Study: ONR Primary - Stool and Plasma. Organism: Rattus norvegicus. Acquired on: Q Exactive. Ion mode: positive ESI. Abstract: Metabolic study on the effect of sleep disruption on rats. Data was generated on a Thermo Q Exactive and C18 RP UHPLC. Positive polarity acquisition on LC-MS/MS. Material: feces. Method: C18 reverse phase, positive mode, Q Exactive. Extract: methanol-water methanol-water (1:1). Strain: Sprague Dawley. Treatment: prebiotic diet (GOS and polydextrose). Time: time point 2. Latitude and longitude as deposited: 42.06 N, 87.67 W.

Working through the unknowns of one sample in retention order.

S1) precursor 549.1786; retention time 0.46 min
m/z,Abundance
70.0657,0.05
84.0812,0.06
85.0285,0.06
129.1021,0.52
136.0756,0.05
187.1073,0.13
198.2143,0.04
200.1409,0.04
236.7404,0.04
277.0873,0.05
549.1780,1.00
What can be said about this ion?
Low-mass fragments fit 136.0756 C8H10NO+, 129.1021 C6H13N2O+, 85.0285 C4H5O2+, 84.0812 C5H10N+, 70.0657 C4H8N+. Candidate ion formulas, none certain: C19H29N6O13+ 0.24. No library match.

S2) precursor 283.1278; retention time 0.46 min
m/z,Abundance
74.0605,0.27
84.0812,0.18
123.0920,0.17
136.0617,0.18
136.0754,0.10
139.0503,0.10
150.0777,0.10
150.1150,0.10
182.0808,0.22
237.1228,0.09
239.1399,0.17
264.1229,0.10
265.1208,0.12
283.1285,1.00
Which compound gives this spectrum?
Likely Thr-Tyr, CC(O)C(N)C(=O)NC(Cc1ccc(O)cc1)C(=O)O or a close isomer (C13H18N2O5, [M+H]+). Likely class: Carboxylic acids and derivatives.
Peak assignments: 283.1285 C13H19N2O5+ (precursor) | 239.1399 C12H19N2O3+ (CO2 lost) | 237.1228 C12H17N2O3+ (CH2O2 lost) | 182.0808 C9H12NO3+ (C4H7NO2 lost) | 150.1150 C9H14N2+• | 139.0503 C6H7N2O2+ (C7H12O3 lost) | 136.0754 C8H10NO+ (C5H9NO4 lost) | 123.0920 C7H11N2+ (C6H8O5 lost) | 84.0812 C5H10N+ (C8H9NO5 lost) | 74.0605 C3H8NO+
Possible structures for C13H18N2O5 [M+H]+ (probability): Thr-Tyr, CC(O)C(N)C(=O)NC(Cc1ccc(O)cc1)C(=O)O 72% | not listed 28%

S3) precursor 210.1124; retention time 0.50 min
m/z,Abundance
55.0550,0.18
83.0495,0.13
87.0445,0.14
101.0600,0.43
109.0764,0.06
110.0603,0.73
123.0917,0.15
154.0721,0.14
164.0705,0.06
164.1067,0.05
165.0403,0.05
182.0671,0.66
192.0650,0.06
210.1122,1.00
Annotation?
Likely formula C11H15NO3 ([M+H]+, ion C11H16NO3+).
Peak assignments: 210.1122 C11H16NO3+ (precursor) | 164.1067 C10H14NO+ (CH2O2 lost) | 164.0705 C9H10NO2+ (C2H6O lost) | 110.0603 C6H8NO+ (C5H8O2 lost) | 101.0600 C5H9O2+ (C6H7NO lost) | 87.0445 C4H7O2+ (C7H9NO lost) | 83.0495 C5H7O+ (C6H9NO2 lost) | 55.0550 C4H7+ (C7H9NO3 lost)

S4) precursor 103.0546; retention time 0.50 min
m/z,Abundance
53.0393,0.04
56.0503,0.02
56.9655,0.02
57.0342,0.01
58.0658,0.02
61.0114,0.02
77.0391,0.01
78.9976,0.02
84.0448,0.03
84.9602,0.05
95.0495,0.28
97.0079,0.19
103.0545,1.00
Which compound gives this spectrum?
Ion formula C8H7+; adduct and structure open. Another ion of the same compound would help confirm this.

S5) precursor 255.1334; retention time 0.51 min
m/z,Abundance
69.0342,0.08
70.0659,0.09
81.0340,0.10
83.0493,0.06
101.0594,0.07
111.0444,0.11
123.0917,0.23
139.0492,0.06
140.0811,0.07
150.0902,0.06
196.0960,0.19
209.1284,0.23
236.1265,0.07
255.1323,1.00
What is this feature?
Losses from the precursor: CH2O2 to 209.1284, C5H8O4 to 123.0917. Low-mass fragments fit 123.0917 C7H11N2+, 111.0444 C6H7O2+, 101.0594 C5H9O2+, 83.0493 C5H7O+, 81.0340 C5H5O+. No confident formula. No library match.

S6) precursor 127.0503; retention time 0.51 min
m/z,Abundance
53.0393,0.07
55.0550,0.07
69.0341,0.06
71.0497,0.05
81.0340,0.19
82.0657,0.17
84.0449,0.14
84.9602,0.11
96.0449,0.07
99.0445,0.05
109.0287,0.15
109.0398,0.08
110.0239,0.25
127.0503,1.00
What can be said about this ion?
Likely formula C5H6N2O2 ([M+H]+, ion C5H7N2O2+).

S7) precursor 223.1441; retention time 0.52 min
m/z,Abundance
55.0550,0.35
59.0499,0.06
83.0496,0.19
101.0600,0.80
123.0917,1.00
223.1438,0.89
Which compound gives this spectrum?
Ion formula probably C12H19N2O2+.
Peak assignments: 223.1438 C12H19N2O2+ (precursor) | 123.0917 C7H11N2+ (C5H8O2 lost) | 101.0600 C5H9O2+ (C7H10N2 lost) | 83.0496 C5H7O+ (C7H12N2O lost) | 59.0499 C3H7O+ (C9H12N2O lost) | 55.0550 C4H7+ (C8H12N2O2 lost)

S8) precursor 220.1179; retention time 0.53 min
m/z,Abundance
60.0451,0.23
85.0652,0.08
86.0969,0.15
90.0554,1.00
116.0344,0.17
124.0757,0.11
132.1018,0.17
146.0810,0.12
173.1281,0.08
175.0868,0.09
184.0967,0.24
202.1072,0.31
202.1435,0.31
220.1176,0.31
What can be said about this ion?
[M+H]+ of C9H17NO5, probably pantothenic acid, CC(C)(CO)C(O)C(=O)NCCC(=O)O.
Peak assignments: 220.1176 C9H18NO5+ (precursor) | 202.1072 C9H16NO4+ (H2O lost) | 184.0967 C9H14NO3+ (2 H2O lost) | 146.0810 C6H12NO3+ (*NC(=O)C(O)C(C)(C)CO) | 132.1018 C6H14NO2+ (C3H4O3 lost) | 124.0757 C7H10NO+ (C2H8O4 lost) | 116.0344 C4H6NO3+ (*C(=O)NCCC(=O)O) | 90.0554 C3H8NO2+ (C6H10O3 lost) | 86.0969 C5H12N+ (C4H6O5 lost) | 85.0652 C5H9O+ (C4H9NO4 lost) | 60.0451 C2H6NO+ (C7H12O4 lost)
Possible structures for C9H17NO5 [M+H]+ (probability): pantothenic acid, CC(C)(CO)C(O)C(=O)NCCC(=O)O 83% | not listed 17%

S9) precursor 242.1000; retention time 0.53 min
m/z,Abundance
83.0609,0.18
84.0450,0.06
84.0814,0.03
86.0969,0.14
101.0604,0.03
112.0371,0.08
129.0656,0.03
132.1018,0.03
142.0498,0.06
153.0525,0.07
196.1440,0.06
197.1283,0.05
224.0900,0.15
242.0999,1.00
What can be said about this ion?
[M+Na]+ of C9H17NO5, probably pantothenic acid, CC(C)(CO)C(O)C(=O)NCCC(=O)O. Likely class: Organooxygen compounds.
Peak assignments: 242.0999 C9H17NNaO5+ (precursor) | 224.0900 C9H15NNaO4+ (H2O lost) | 153.0525 C6H10NaO3+ (C3H7NO2 lost) | 142.0498 C6H8NO3+ (C3H9NaO2 lost) | 132.1018 C6H14NO2+ (C3H3NaO3 lost) | 112.0371 C3H7NNaO2+ (C6H10O3 lost) | 101.0604 C5H9O2+ (C4H8NNaO3 lost) | 86.0969 C5H12N+ (C4H5NaO5 lost) | 84.0814 C5H10N+ (C4H7NaO5 lost) | 84.0450 C4H6NO+ (C5H11NaO4 lost)
Possible structures for C9H17NO5 [M+Na]+ (probability): pantothenic acid, CC(C)(CO)C(O)C(=O)NCCC(=O)O 85% | not listed 15%

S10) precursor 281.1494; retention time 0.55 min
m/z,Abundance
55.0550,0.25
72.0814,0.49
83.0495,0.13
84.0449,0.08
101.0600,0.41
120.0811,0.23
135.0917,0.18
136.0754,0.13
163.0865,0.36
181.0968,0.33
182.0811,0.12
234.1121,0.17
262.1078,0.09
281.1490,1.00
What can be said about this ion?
Ion formula C14H21N2O4+; adduct and structure open. Likely class: Carboxylic acids and derivatives. This scan alone may not settle the call.
Peak assignments: 281.1490 C14H21N2O4+ (precursor) | 234.1121 C13H16NO3+ (CH5NO lost) | 182.0811 C9H12NO3+ (C5H9NO lost) | 181.0968 C9H13N2O2+ (C5H8O2 lost) | 163.0865 C9H11N2O+ (C5H10O3 lost) | 136.0754 C8H10NO+ (C6H11NO3 lost) | 135.0917 C8H11N2+ (C6H10O4 lost) | 120.0811 C8H10N+ (C6H11NO4 lost) | 101.0600 C5H9O2+ (C9H12N2O2 lost) | 84.0449 C4H6NO+ (C10H15NO3 lost) | 83.0495 C5H7O+ (C9H14N2O3 lost) | 72.0814 C4H10N+ | 55.0550 C4H7+
Possible structures (probability): C[N+](C)(C)CC(=O)NC(Cc1ccc(O)cc1)C(=O)O as [M]+ 30% | Val-Tyr, CC(C)C(N)C(=O)NC(Cc1ccc(O)cc1)C(=O)O as [M+H]+ 8% | not listed 62%

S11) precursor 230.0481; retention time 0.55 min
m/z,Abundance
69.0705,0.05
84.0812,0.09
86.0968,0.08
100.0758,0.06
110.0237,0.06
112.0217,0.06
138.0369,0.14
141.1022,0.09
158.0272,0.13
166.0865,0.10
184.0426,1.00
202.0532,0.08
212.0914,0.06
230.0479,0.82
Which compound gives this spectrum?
Likely formula C9H11NO4S ([M+H]+, ion C9H12NO4S+). Likely class: Carboxylic acids and derivatives. This scan alone may not settle the call.
Peak assignments: 230.0479 C9H12NO4S+ (precursor) | 202.0532 C8H12NO3S+ (CO lost) | 184.0426 C8H10NO2S+ (CH2O2 lost) | 166.0865 C9H12NO2+ (O2S lost) | 158.0272 C6H8NO2S+ (C3H4O2 lost) | 138.0369 C7H8NS+ (C2H4O4 lost) | 112.0217 C5H6NS+ (C4H6O4 lost) | 110.0237 C5H4NO2+ (C4H8O2S lost) | 100.0758 C5H10NO+ (C4H2O3S lost) | 84.0812 C5H10N+ (C4H2O4S lost) | 69.0705 C5H9+ (C4H3NO4S lost)
Possible structures for C9H11NO4S [M+H]+ (probability): CC1=C(C)C(=O)N(C(CS)C(=O)O)C1=O (in silico) 6% | CC1=C(O)C(=O)C2(C)SCC(C(=O)O)N12 4% | not listed 90%

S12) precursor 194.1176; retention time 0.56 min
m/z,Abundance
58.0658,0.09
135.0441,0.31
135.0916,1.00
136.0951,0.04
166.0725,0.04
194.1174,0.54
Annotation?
Ion formula probably C11H16NO2+.

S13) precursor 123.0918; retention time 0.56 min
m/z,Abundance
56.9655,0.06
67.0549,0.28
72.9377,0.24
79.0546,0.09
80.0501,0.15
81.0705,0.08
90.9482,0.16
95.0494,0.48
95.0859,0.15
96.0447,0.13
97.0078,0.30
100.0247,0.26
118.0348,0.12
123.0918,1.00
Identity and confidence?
Ion formula probably C7H11N2+. May be an in-source fragment.

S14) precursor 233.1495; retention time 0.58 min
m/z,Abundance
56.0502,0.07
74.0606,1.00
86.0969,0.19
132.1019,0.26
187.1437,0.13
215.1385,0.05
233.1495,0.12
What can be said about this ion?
Likely formula C10H20N2O4 ([M+H]+, ion C10H21N2O4+). Likely class: Carboxylic acids and derivatives.
Peak assignments: 233.1495 C10H21N2O4+ (precursor) | 215.1385 C10H19N2O3+ (H2O lost) | 187.1437 C9H19N2O2+ (CH2O2 lost) | 132.1019 C6H14NO2+ (C4H7NO2 lost) | 86.0969 C5H12N+ (C5H9NO4 lost) | 74.0606 C3H8NO+ (C7H13NO3 lost) | 56.0502 C3H6N+ (C7H15NO4 lost)
Possible structures for C10H20N2O4 [M+H]+ (probability): Threonylleucine, CC(C)CC(NC(=O)C(N)C(C)O)C(=O)O 30% | Thr-Ile, CCC(C)C(NC(=O)C(N)C(C)O)C(=O)O 10% | not listed 60%

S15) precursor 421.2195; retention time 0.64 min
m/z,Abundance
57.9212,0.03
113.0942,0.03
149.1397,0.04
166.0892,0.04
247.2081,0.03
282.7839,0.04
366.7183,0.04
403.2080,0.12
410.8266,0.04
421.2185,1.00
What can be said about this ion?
Ion formula probably C21H34NaO7+.

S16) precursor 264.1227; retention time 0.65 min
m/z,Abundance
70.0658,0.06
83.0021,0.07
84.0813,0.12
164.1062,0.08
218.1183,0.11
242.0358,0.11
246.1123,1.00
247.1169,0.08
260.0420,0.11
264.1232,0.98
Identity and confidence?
Likely formula C14H17NO4 ([M+H]+, ion C14H18NO4+).
Peak assignments: 264.1232 C14H18NO4+ (precursor) | 246.1123 C14H16NO3+ (H2O lost) | 218.1183 C13H16NO2+ (CH2O2 lost) | 164.1062 C10H14NO+ (C4H4O3 lost) | 84.0813 C5H10N+ (C9H8O4 lost) | 70.0658 C4H8N+ (C10H10O4 lost)

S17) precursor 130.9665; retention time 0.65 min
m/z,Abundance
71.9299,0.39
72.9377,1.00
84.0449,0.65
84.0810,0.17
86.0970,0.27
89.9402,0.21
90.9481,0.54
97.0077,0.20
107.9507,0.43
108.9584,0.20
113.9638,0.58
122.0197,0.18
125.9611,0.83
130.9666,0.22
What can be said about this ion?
Reads as inorganic or metal-containing ion.

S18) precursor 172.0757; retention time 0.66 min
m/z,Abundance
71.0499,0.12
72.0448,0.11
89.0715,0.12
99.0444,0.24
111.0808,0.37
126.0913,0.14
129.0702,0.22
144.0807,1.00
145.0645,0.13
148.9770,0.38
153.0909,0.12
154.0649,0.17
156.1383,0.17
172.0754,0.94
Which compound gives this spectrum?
Ion formula C11H10NO+; adduct and structure open.

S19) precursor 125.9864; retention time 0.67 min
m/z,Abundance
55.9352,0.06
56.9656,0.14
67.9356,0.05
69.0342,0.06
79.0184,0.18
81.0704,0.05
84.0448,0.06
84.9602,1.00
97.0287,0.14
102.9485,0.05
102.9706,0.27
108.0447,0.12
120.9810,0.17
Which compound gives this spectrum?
Reads as calcium adduct ion (CaC3H4NO2+).

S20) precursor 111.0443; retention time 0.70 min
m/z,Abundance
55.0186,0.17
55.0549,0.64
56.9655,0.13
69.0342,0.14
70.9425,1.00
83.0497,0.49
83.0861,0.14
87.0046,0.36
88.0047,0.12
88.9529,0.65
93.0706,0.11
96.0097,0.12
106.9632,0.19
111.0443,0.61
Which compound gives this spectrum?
Likely formula C6H6O2 ([M+H]+, ion C6H7O2+).

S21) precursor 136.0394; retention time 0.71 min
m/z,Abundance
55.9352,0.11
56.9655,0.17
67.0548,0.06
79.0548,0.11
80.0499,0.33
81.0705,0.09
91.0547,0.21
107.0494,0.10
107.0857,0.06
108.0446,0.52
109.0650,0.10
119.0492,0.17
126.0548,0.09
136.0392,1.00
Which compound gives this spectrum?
[M+H-H2O]+ of C7H7NO3, probably 5-Aminosalicylic acid, Nc1ccc(O)c(C(=O)O)c1.

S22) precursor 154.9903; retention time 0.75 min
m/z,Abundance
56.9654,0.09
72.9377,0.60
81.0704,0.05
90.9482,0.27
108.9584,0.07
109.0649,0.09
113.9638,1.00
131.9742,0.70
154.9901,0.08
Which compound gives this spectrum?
Reads as inorganic or metal-containing ion.

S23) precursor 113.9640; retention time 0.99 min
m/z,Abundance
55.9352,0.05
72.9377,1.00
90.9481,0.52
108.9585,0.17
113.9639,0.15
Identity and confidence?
Reads as iron adduct ion (FeC2H4NO+).

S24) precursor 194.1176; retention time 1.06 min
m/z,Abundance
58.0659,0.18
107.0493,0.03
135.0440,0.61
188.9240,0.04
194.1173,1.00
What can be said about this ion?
[M]+ of C11H16NO2; best candidate, uncertain: (4-carboxyphenyl)methyl-trimethylazanium, C[N+](C)(C)Cc1ccc(C(=O)O)cc1.
Peak assignments: 194.1173 C11H16NO2+ (precursor) | 135.0440 C8H7O2+ (C3H9N lost) | 107.0493 C7H7O+ (C4H9NO lost) | 58.0659 C3H8N+ (C8H8O2 lost)
Possible structures for C11H16NO2 [M]+ (probability): (4-carboxyphenyl)methyl-trimethylazanium, C[N+](C)(C)Cc1ccc(C(=O)O)cc1 57% | (3-carboxyphenyl)methyl-trimethylazanium, C[N+](C)(C)Cc1cccc(C(=O)O)c1 6% | not listed 37%

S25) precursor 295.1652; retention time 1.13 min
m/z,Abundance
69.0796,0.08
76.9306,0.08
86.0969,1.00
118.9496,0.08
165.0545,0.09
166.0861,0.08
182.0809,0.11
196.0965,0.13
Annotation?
[M+H]+ of C15H22N2O4; a weak lead is H-Leu-Tyr-OH, CC(C)CC(N)C(=O)NC(Cc1ccc(O)cc1)C(=O)O or something close to it. Likely class: Carboxylic acids and derivatives.
Peak assignments: 196.0965 C10H14NO3+ (C5H9NO lost) | 182.0809 C9H12NO3+ (C6H11NO lost) | 166.0861 C9H12NO2+ (C6H11NO2 lost) | 165.0545 C9H9O3+ (C6H14N2O lost) | 86.0969 C5H12N+
Possible structures for C15H22N2O4 [M+H]+ (probability): H-Leu-Tyr-OH, CC(C)CC(N)C(=O)NC(Cc1ccc(O)cc1)C(=O)O 62% | Ile-Tyr, CCC(C)C(N)C(=O)NC(Cc1ccc(O)cc1)C(=O)O 11% | not listed 27%

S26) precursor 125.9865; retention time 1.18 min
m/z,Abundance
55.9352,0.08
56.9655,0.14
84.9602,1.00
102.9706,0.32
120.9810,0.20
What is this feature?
Reads as calcium adduct ion (CaC3H4NO2+).

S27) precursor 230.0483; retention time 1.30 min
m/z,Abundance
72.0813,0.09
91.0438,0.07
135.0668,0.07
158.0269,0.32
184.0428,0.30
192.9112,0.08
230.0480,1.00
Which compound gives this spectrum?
Ion formula probably C9H12NO4S+.
Peak assignments: 230.0480 C9H12NO4S+ (precursor) | 184.0428 C8H10NO2S+ (CH2O2 lost) | 158.0269 C6H8NO2S+ (C3H4O2 lost)
Possible structures for C9H11NO4S [M+H]+ (probability): COC1C(=O)N2C(C(=O)O)=C(C)CSC12 17% | 2-[(4-methylphenyl)sulfonylamino]acetic acid, Cc1ccc(S(=O)(=O)NCC(=O)O)cc1 4% | not listed 79%

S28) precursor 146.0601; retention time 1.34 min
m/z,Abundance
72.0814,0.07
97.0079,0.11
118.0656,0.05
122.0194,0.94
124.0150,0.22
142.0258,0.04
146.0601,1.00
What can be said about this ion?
Ion formula C9H8NO+; adduct and structure open. Some main peaks are unassigned, so the spectrum may be mixed.

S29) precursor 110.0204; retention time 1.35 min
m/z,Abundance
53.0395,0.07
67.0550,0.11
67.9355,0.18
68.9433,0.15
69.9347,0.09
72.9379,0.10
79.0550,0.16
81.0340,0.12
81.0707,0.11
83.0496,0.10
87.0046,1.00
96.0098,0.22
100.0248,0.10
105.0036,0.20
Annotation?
Reads as magnesium adduct ion (MgC2H4N3O+). This scan alone may not settle the call.
